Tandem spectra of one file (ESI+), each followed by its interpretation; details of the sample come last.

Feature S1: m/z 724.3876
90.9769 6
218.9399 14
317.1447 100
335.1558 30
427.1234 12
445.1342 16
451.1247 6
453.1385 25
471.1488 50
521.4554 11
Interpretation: No confident match or formula. RT = 3388 s

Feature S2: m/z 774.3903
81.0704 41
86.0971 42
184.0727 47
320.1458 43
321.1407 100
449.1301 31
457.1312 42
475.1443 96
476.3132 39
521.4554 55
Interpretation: Low-mass fragments fit 86.0971 C5H12N+, 81.0704 C6H9+. RT = 3410 s

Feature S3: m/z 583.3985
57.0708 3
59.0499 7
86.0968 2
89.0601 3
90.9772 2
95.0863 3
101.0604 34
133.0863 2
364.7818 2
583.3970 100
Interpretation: Formula candidates: C36H55O6+ 0.51. If right, neutral C36H54O6, [M+H]+. Under C36H55O6+: fragment formulas: 101.0604 C5H9O2+, 95.0863 C7H11+, 59.0499 C3H7O+, 57.0708 C4H9+. RT = 3435 s

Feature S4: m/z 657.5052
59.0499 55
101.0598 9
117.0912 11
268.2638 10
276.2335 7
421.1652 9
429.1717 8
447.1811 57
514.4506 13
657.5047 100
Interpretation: Low-mass fragments fit 117.0912 C6H13O2+, 101.0598 C5H9O2+, 59.0499 C3H7O+. RT = 3490 s

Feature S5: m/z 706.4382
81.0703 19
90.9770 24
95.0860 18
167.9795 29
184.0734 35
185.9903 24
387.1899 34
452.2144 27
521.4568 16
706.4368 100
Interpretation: Low-mass fragments fit 95.0860 C7H11+, 81.0703 C6H9+. RT = 3505 s

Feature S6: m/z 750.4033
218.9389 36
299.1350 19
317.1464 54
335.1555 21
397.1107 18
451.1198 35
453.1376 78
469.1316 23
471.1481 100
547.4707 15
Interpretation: No annotation. RT = 3565 s

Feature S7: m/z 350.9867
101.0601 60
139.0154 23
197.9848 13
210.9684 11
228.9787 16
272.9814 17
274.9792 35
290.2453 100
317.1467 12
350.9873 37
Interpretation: Low-mass fragments fit 101.0601 C5H9O2+. RT = 3607 s

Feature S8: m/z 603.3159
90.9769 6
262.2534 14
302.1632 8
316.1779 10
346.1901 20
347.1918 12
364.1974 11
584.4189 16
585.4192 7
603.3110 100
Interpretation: Not annotated. RT = 3638 s

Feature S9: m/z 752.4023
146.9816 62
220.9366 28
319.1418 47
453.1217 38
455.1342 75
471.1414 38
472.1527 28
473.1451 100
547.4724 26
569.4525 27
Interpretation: No confident match or formula. RT = 3650 s

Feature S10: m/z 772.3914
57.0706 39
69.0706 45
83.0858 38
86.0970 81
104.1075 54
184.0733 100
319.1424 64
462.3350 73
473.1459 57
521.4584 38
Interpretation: Low-mass fragments fit 104.1075 C5H14NO+, 86.0970 C5H12N+, 83.0858 C6H11+, 69.0706 C5H9+, 57.0706 C4H9+. Possible markers: 104.1075 (choline). RT = 3714 s

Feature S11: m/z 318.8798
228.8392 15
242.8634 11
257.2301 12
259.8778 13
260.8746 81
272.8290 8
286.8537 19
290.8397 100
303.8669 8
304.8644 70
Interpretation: Likely inorganic or metal-containing ion. RT = 3717 s

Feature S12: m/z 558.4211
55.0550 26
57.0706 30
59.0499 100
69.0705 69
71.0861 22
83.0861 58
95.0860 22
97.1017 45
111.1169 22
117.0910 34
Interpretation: [M+NH4]+ of C27H56O10; probably PPG (9), CC(O)COC(C)COC(C)COC(C)COC(C)COC(C)COC(C)COC(C)COC(C)CO or a near isomer. RT = 3740 s.
Ranked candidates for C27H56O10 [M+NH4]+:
PPG (9), CC(O)COC(C)COC(C)COC(C)COC(C)COC(C)COC(C)COC(C)COC(C)CO (47%)
none of these (53%)
Annotated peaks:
55.0550: C4H7+
57.0706: C4H9+
59.0499: C3H7O+
69.0705: C5H9+
71.0861: C5H11+
83.0861: C6H11+
95.0860: C7H11+
97.1017: C7H13+
111.1169: C8H15+
117.0910: C6H13O2+

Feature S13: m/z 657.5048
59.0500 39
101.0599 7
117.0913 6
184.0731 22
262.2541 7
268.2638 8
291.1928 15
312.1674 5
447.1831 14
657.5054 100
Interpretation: Low-mass fragments fit 117.0913 C6H13O2+, 101.0599 C5H9O2+. RT = 3744 s

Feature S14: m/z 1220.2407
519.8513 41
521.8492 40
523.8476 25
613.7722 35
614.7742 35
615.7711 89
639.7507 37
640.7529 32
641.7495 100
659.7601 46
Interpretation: Unassigned. RT = 3747 s

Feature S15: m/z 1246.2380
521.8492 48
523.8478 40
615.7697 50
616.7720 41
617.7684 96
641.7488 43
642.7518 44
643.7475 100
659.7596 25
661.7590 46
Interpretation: No annotation. RT = 3773 s

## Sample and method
Sample origin: Bathymodiolus azoricus
Mass spectrometer: Q Exactive
Preparation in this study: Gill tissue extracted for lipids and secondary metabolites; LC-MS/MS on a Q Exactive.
Material: gill tissue
Data set: Bathymodiolus comp
